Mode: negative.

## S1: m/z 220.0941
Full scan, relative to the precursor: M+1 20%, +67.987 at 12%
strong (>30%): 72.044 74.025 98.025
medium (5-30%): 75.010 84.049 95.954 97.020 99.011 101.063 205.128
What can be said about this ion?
Small ions: 99.011 C4H3O3-, 75.010 C2H3O3-, 74.025 C2H4NO2-. Eluted at 315 s.

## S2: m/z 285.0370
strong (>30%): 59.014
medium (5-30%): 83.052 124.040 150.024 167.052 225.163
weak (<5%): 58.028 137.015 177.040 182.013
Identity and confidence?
Small ions: 59.014 C2H3O2-. Formula candidates: C11H13N2O3S2- 0.34. The spectrum may be mixed. Eluted at 315 s.

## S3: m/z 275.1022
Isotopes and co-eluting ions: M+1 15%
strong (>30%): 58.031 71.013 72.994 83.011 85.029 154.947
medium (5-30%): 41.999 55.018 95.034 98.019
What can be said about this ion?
Small ions: 72.994 C2HO3-, 71.013 C3H3O2-, 58.031 C2H4NO-, 55.018 C3H3O-. Eluted at 316 s.

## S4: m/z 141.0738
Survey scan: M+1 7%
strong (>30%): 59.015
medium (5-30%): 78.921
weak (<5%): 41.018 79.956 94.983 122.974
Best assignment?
Formula candidates: C5H11F2O2- 1.00. Eluted at 317 s.

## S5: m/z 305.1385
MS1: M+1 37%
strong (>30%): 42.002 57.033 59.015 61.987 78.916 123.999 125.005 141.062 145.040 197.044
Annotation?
Tentative composition C17H21O5-. Some main peaks are unassigned, so the spectrum may be mixed. Eluted at 317 s.

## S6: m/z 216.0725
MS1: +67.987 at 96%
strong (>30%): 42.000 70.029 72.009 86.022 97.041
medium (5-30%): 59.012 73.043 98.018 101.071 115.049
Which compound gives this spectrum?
Small ions: 70.029 C3H4NO-. Eluted at 318 s.

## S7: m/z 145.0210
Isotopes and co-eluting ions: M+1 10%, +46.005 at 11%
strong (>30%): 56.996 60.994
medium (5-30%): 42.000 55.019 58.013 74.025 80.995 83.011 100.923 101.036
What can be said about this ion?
Small ions: 74.025 C2H4NO2-. Eluted at 319 s.

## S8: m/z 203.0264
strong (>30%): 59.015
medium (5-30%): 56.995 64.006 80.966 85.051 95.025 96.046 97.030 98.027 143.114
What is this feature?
Unknown. Eluted at 319 s.

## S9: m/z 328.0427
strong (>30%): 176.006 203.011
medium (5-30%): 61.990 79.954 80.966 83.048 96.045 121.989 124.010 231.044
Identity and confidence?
Formula candidates: C12H14N3O4S2- 0.54. If right, neutral C12H15N3O4S2, [M-H]-. Under C12H14N3O4S2-: peaks explained: 96.045 C5H6NO-, 80.966 HO3S-. Eluted at 319 s.

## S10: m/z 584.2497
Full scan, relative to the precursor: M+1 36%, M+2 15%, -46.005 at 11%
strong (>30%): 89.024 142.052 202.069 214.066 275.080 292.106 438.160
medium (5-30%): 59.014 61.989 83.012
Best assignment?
Small ions: 89.024 C3H5O3-, 59.014 C2H3O2-. Eluted at 319 s.

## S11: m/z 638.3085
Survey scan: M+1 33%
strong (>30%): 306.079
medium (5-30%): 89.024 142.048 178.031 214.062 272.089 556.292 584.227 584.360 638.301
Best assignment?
Small ions: 89.024 C3H5O3-. Formula candidates: C37H46F2NO4S- 0.15. Eluted at 319 s.

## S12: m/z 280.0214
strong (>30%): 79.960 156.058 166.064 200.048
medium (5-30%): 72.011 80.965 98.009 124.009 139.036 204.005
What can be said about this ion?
No annotation. Eluted at 320 s.

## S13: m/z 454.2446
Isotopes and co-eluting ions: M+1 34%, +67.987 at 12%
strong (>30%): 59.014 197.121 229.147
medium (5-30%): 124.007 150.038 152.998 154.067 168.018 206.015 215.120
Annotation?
Small ions: 59.014 C2H3O2-. Eluted at 320 s.

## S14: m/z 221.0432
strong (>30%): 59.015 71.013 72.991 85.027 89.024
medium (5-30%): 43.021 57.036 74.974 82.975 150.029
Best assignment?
Small ions: 89.024 C3H5O3-, 71.013 C3H3O2-, 59.015 C2H3O2-, 57.036 C3H5O-, 43.021 C2H3O-. Eluted at 320 s.

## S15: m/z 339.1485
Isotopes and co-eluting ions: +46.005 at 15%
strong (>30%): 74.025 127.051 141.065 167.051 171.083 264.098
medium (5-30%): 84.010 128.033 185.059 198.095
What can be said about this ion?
Small ions: 84.010 C3H2NO2-, 74.025 C2H4NO2-. Eluted at 320 s.

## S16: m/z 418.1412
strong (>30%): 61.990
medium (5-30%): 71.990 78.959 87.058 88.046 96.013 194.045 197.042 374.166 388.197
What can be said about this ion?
Small ions: 87.058 C3H7N2O-. Formula candidates: C21H25NO6P- 0.22. Eluted at 320 s.

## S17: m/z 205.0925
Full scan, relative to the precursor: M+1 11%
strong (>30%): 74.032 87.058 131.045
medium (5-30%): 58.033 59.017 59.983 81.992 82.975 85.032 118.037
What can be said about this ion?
No confident match or formula. Eluted at 321 s.

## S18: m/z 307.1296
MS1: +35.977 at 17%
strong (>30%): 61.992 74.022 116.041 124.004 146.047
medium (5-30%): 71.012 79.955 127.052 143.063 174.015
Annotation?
Unassigned. Eluted at 321 s.

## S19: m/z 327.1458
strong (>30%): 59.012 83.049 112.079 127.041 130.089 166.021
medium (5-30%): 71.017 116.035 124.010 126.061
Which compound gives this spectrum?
Small ions: 116.035 C4H6NO3-, 112.079 C6H10NO-. Eluted at 321 s.

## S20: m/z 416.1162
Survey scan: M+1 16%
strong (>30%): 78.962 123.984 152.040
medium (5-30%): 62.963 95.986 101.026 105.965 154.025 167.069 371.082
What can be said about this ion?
Unassigned. Eluted at 321 s.

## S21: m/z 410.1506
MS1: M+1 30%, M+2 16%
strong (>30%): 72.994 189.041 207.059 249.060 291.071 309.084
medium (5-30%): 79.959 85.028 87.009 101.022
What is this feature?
Small ions: 87.009 C3H3O3-, 72.994 C2HO3-. Eluted at 322 s.

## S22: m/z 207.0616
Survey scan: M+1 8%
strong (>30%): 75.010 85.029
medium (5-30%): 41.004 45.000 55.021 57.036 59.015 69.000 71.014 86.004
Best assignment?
Formula candidates: C6H11N2O6- 0.70. Under C6H11N2O6-: peaks explained: 85.029 C4H5O2-, 75.010 C2H3O3-, 71.014 C3H3O2-, 69.000 C3HO2-, 59.015 C2H3O2-, 57.036 C3H5O-, 45.000 CHO2-, 41.004 C2HO-. Eluted at 323 s.

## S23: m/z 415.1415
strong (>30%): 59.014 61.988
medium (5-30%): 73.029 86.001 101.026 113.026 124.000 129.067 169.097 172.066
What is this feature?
Small ions: 113.026 C5H5O3-, 73.029 C3H5O2-, 59.014 C2H3O2-. Eluted at 323 s.

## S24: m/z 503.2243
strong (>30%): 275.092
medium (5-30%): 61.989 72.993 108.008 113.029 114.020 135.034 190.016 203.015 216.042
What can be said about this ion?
Small ions: 114.020 C4H4NO3-, 72.993 C2HO3-. Eluted at 323 s.

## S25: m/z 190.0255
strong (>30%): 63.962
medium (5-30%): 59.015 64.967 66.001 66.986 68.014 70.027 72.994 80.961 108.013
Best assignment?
Small ions: 72.994 C2HO3-, 68.014 C3H2NO-, 59.015 C2H3O2-. Eluted at 323 s.

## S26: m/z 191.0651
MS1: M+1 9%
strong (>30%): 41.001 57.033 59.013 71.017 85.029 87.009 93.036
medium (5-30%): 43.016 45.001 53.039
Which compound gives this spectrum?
Small ions: 59.013 C2H3O2-. Formula candidates: C6H11N2O5- 0.20. Eluted at 323 s.

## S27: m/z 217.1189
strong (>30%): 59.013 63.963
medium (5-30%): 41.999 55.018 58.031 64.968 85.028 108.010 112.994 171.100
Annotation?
Small ions: 59.013 C2H3O2-, 58.031 C2H4NO-, 55.018 C3H3O-. The spectrum may be mixed. Eluted at 323 s.

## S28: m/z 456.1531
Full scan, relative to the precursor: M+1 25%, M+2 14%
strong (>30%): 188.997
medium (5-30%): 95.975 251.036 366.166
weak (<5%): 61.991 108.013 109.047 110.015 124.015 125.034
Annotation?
Formula candidates: C24H24F2N3O2S- 0.22. Eluted at 324 s.

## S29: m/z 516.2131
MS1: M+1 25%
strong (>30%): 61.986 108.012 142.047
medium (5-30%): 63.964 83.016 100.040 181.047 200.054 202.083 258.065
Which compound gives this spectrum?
Small ions: 83.016 C4H3O2-. Eluted at 324 s.

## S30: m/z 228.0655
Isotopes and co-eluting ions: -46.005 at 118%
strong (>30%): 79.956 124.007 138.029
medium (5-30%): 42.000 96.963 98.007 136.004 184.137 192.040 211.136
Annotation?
Unassigned. Eluted at 324 s.

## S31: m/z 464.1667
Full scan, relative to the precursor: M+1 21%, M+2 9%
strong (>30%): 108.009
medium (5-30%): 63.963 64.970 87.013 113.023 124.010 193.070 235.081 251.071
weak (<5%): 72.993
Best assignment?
Formula candidates: C22H30N3O4S2- 0.27. Eluted at 324 s.

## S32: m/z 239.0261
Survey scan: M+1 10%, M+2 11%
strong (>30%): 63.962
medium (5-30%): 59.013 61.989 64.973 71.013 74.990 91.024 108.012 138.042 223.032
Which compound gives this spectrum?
Small ions: 71.013 C3H3O2-, 59.013 C2H3O2-. Eluted at 325 s.

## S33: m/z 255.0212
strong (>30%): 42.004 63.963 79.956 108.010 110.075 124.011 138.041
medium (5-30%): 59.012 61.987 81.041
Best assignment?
No annotation. Eluted at 325 s.

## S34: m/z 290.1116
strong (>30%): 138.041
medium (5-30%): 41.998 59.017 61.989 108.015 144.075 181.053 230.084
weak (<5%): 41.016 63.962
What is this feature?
Formula candidates: C12H15F3N3O2- 0.14. Eluted at 325 s.

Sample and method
Source: Haliotis discus hannai
Acquired on: ABI Sciex 5600 TripleTOF
Study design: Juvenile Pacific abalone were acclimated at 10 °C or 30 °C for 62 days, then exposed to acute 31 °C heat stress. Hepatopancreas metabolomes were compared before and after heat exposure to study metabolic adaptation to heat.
Acclimation: 30 °C for 62 days
Method: negative ion mode, HILIC
Material: hepatopancreas
Treatment: 31 °C acute heat for 3 hours
Run details: heat exposure: group H exposure to 31°C for 3hours
Project: Metabolomics Adaptation of Juvenile Pacific Abalone Haliotis discus hannai to Heat Stress
Repository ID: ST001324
